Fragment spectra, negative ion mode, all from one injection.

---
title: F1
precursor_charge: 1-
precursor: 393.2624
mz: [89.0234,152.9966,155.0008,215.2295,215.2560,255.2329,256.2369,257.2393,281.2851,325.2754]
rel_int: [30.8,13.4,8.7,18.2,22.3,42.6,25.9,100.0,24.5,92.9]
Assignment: Unknown. The spectrum may be mixed. RT 10.6 min. CE 40.

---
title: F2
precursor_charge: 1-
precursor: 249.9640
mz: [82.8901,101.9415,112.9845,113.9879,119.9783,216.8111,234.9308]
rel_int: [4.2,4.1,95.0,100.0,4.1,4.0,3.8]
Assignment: Likely inorganic or metal-containing ion. RT 10.4 min. CE 40.

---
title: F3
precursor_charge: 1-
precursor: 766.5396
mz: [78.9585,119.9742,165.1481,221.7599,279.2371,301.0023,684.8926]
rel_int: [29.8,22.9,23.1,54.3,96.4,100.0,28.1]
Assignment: Best ion formula, uncertain: C43H77NO8P-. Some main peaks are unassigned, so the spectrum may be mixed. RT 10.5 min. CE 40.

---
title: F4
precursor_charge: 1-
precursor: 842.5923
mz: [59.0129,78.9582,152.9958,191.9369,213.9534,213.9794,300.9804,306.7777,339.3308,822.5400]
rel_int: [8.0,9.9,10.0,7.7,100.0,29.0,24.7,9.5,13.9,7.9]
ion: ["C2H3O2-","O3P-",null,null,null,null,null,null,null,null]
Assignment: Best ion formula, uncertain: C46H85NO10P-. Likely class: Glycerophospholipids. RT 10.2 min. CE 40.

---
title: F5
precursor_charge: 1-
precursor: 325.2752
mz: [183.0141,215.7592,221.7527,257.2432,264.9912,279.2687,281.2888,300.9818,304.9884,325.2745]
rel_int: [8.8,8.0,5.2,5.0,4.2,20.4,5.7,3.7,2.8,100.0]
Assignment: Ion formula C20H37O3-; adduct and structure open. RT 10.5 min. CE 40.

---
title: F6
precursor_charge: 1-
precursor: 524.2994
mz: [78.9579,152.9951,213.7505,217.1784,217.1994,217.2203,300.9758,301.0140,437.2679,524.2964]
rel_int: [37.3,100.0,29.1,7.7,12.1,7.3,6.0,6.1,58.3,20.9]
ion: ["O3P-","C3H6O5P-",null,null,null,null,null,null,null,"C24H47NO9P- (precursor)"]
Assignment: Probably LPS 18:0, C24H48NO9P, as [M-H]-. RT 10.4 min. CE 40.

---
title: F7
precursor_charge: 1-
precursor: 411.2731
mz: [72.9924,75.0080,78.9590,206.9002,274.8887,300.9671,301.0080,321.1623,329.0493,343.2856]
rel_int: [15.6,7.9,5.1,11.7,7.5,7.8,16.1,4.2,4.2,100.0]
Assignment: Best ion formula, uncertain: C21H40NaO6-. Another ion of the same compound would help confirm this. RT 10.3 min. CE 40.

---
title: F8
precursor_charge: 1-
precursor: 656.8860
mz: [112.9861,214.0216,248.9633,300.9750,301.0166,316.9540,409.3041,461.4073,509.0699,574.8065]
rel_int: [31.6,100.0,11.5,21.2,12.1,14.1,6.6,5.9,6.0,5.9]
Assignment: Likely inorganic or metal-containing ion. This scan alone may not settle the call. RT 10.2 min. CE 40.

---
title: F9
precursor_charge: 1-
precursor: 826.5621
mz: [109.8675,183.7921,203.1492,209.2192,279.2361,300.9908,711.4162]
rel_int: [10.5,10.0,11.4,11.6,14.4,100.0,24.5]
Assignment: Best ion formula, uncertain: C45H81NO10P-. This scan alone may not settle the call. The spectrum may be mixed. RT 10.6 min. CE 40.

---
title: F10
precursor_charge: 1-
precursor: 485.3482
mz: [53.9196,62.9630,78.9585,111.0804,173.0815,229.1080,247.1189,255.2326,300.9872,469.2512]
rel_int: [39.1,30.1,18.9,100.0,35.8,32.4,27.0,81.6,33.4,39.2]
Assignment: No confident match or formula. The spectrum may be mixed. RT 10.1 min. CE 40.

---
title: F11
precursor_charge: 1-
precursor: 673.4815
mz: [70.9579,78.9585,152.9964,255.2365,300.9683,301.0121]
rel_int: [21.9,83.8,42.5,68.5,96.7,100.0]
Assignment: Ion formula C37H70O8P-; adduct and structure open. RT 10.5 min. CE 40.

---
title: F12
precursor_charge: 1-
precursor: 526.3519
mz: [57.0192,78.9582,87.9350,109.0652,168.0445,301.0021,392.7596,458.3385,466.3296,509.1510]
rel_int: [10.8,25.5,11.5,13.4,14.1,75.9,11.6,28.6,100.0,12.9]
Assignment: Best ion formula, uncertain: C25H53NO8P-. Another ion of the same compound would help confirm this. RT 10.3 min. CE 40.

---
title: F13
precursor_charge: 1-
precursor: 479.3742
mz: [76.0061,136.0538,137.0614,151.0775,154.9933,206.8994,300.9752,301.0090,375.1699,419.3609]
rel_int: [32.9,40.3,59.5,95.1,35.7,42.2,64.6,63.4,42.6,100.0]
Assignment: Best ion formula, uncertain: C29H51O5-. Another ion of the same compound would help confirm this. RT 10.4 min. CE 40.

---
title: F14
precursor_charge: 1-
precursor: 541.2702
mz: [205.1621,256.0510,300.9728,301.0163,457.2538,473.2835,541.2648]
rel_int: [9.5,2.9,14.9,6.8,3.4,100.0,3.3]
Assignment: Best ion formula, uncertain: C29H43NaO6P-. Another ion of the same compound would help confirm this. RT 10.6 min. CE 40.

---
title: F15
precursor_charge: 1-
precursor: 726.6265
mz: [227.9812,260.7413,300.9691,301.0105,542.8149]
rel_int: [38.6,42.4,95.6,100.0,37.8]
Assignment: Best ion formula, uncertain: C43H84NO7-. Another ion of the same compound would help confirm this. Some main peaks are unassigned, so the spectrum may be mixed. RT 10.4 min. CE 40.

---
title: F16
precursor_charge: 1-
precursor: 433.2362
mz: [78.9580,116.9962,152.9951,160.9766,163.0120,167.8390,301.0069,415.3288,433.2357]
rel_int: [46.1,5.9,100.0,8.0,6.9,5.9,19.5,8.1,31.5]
ion: ["O3P-",null,"C3H6O5P-",null,null,null,null,null,"C21H38O7P- (precursor)"]
Assignment: Probably LPA 18:2, C21H39O7P, as [M-H]-. This scan alone may not settle the call. The spectrum may be mixed. RT 10.2 min. CE 40.

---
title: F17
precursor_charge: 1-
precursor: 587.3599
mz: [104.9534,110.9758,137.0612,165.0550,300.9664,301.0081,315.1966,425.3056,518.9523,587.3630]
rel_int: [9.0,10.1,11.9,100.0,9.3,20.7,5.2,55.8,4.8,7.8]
ion: [null,null,null,"C9H9O3-",null,null,null,null,null,null]
Assignment: Likely formula C34H52O8 ([M-H]-, ion C34H51O8-). Likely class: Prenol lipids. RT 10.4 min. CE 40.

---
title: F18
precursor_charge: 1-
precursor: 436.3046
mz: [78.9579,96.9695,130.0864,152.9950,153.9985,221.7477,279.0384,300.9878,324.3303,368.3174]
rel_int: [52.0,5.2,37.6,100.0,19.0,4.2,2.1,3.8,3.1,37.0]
ion: [null,null,"C6H12NO2-",null,null,null,null,null,null,null]
Assignment: Best ion formula, uncertain: C23H43NNaO5-. Another ion of the same compound would help confirm this. The spectrum may be mixed. RT 10.2 min. CE 40.

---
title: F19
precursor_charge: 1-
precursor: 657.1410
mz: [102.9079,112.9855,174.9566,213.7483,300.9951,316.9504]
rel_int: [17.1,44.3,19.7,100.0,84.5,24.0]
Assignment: Likely inorganic or metal-containing ion. The spectrum may be mixed. RT 10.3 min. CE 40.

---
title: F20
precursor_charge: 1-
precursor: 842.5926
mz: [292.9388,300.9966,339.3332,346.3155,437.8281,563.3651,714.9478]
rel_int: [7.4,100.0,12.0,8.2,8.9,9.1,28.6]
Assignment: Best ion formula, uncertain: C46H85NO10P-. RT 10.6 min. CE 40.

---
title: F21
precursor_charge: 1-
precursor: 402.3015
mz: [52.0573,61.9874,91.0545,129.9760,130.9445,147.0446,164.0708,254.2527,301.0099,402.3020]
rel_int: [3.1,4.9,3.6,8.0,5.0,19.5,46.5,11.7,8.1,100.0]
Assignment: Formula candidates: C25H40NO3- (51% of fragment height). If C25H40NO3-: main product ions: 164.0708 C9H10NO2-, 147.0446 C9H7O2-, 91.0545 C7H7-. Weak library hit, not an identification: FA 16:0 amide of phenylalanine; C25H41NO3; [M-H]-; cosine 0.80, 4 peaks. RT 10.1 min. CE 40.

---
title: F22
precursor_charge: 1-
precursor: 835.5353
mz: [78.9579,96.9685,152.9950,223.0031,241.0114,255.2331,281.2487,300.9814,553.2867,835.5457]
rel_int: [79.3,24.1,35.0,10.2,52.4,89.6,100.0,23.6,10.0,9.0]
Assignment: Ion formula C43H80O13P-; adduct and structure open. RT 10.3 min. CE 40.

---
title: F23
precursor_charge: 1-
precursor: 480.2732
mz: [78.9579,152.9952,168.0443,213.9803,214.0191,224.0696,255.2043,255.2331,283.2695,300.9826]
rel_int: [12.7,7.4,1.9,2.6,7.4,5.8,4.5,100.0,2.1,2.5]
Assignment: Ion formula C22H43NO8P-; adduct and structure open. This scan alone may not settle the call. The spectrum may be mixed. RT 10.1 min. CE 40.

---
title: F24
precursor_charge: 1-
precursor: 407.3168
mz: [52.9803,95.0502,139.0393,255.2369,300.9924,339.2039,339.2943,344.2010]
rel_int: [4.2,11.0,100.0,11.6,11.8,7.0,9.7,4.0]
ion: [null,"C6H7O-","C7H7O3-",null,null,null,null,null]
Assignment: Best ion formula, uncertain: C25H43O4-. RT 10.3 min. CE 40.

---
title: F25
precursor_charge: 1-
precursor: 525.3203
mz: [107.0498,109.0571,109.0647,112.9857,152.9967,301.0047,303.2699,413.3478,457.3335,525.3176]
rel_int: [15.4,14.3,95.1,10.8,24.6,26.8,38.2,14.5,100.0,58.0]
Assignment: Not annotated. RT 10.2 min. CE 40.

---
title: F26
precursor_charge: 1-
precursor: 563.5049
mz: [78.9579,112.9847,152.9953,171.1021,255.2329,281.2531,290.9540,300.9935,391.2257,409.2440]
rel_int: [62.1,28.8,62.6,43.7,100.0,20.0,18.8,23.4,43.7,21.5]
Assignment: Best ion formula, uncertain: C36H67O4-. Another ion of the same compound would help confirm this. Some main peaks are unassigned, so the spectrum may be mixed. The spectrum may be mixed. RT 10.6 min. CE 40.

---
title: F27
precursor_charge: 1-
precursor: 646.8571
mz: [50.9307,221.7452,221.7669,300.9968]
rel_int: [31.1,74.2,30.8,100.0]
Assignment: Likely inorganic or metal-containing ion. RT 10.1 min. CE 40.

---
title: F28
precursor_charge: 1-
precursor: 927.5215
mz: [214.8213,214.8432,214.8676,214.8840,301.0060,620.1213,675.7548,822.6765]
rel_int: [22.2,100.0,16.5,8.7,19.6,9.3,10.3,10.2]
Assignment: Best ion formula, uncertain: C48H80O15P-. This scan alone may not settle the call. Some main peaks are unassigned, so the spectrum may be mixed. RT 10.4 min. CE 40.

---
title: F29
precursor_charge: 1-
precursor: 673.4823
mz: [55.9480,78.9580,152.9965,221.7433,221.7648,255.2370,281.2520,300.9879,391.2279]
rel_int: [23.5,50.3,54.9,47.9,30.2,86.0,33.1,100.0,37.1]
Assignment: Ion formula C37H70O8P-; adduct and structure open. RT 10.2 min. CE 40.

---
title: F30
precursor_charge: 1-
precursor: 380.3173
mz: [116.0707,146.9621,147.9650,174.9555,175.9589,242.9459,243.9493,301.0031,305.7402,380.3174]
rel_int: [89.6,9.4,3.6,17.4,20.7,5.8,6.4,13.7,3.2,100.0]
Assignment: Formula candidates: C23H42NO3- (26% of fragment height). Top candidate: [M-H]- of C23H43NO3. RT 10.2 min. CE 40.

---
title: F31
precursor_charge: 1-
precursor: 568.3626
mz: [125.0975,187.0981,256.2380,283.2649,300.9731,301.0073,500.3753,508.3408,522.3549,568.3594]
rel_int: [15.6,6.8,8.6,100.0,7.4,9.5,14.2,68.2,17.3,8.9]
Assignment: Ion formula C27H55NO9P-; adduct and structure open. RT 10.3 min. CE 40.

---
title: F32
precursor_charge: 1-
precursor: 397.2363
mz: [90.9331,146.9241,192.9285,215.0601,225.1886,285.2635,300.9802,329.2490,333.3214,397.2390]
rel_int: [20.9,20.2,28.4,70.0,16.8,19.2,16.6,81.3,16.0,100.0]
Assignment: Best ion formula, uncertain: C23H34NaO4-. Another ion of the same compound would help confirm this. The spectrum may be mixed. RT 10.3 min. CE 40.

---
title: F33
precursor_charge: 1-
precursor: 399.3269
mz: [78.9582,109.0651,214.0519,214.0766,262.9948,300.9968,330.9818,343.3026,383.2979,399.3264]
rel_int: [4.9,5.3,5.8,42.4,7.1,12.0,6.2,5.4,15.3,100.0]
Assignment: Best ion formula, uncertain: C27H43O2-. Another ion of the same compound would help confirm this. RT 10.1 min. CE 40.

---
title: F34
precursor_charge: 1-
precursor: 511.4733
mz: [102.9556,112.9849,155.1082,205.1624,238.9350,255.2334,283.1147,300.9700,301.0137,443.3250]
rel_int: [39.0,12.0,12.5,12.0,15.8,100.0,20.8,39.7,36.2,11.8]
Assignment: Ion formula C32H63O4-; adduct and structure open. Some main peaks are unassigned, so the spectrum may be mixed. RT 10.4 min. CE 40.

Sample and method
Source: Triticum aestivum
MS platform: Thermo Q Exactive HF-X Orbitrap
Sample: method: negative polarity, C18; extract: 80% methanol; material: grain; strain: Zhoumai 22; sample source: wheat grains; cultivar: ZM22
Data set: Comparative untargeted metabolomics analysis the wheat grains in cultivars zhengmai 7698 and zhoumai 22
